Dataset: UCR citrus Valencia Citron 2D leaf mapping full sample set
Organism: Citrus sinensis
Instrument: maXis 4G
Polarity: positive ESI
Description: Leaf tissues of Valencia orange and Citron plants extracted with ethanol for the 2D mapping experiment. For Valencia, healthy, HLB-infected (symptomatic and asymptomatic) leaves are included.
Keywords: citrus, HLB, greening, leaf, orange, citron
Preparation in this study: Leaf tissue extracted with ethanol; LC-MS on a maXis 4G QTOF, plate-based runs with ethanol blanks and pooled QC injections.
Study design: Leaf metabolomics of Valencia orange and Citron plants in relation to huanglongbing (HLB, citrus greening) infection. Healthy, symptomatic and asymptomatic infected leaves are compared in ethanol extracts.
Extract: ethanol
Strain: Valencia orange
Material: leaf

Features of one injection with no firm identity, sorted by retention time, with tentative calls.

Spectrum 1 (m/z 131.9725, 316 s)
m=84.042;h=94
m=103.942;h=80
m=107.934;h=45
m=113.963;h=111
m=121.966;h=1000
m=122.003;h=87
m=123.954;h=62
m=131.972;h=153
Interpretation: Reads as inorganic or metal-containing ion.

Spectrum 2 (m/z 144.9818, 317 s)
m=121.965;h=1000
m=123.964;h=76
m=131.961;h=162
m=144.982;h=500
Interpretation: Reads as inorganic or metal-containing ion.

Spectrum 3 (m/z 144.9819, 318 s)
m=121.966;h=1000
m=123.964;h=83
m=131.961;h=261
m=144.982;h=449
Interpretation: Reads as inorganic or metal-containing ion.

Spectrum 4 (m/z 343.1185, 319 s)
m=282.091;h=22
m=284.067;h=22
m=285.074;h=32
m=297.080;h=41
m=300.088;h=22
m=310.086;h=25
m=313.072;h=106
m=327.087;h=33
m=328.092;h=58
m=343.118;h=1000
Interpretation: Ion C19H19O6+, likely [M+H]+ of C19H18O6; structure open. This scan alone may not settle the call.
Peaks: m/z 343.118 C19H19O6+ precursor; m/z 327.087 C18H15O6+ (CH4 lost); m/z 313.072 C17H13O6+ (C2H6 lost); m/z 285.074 C16H13O5+ (C3H6O lost)

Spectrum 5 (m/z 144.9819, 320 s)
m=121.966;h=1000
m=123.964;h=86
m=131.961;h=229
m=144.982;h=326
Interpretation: Reads as inorganic or metal-containing ion.

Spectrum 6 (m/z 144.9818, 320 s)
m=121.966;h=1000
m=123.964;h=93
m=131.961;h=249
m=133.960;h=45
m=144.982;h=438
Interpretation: Reads as inorganic or metal-containing ion.

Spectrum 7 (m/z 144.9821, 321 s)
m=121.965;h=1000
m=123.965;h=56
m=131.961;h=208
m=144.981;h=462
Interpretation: Reads as inorganic or metal-containing ion.

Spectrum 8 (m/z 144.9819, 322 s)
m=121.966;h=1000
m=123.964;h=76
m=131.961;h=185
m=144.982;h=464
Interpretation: Reads as inorganic or metal-containing ion.

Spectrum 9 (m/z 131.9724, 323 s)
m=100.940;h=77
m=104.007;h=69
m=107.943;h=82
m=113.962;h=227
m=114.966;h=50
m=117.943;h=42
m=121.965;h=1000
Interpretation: Reads as inorganic or metal-containing ion.

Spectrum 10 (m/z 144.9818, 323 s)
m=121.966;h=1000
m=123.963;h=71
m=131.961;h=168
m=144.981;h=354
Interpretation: Reads as inorganic or metal-containing ion.

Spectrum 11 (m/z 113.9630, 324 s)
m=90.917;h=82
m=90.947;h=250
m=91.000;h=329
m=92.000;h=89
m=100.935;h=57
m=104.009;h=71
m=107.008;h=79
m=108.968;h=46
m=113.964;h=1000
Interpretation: Reads as inorganic or metal-containing ion. This scan alone may not settle the call.

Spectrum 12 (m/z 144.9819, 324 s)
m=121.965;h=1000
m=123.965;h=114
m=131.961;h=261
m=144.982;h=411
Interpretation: Reads as inorganic or metal-containing ion.

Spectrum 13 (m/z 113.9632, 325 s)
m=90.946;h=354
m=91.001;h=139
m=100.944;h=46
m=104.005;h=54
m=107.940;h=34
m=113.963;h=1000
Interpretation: Reads as inorganic or metal-containing ion. This scan alone may not settle the call.

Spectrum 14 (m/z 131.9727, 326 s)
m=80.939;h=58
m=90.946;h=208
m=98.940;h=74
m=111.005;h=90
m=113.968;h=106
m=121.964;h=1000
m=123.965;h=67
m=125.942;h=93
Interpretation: Reads as inorganic or metal-containing ion.

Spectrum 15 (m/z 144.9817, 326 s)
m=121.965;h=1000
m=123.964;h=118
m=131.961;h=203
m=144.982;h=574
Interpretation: Reads as inorganic or metal-containing ion.
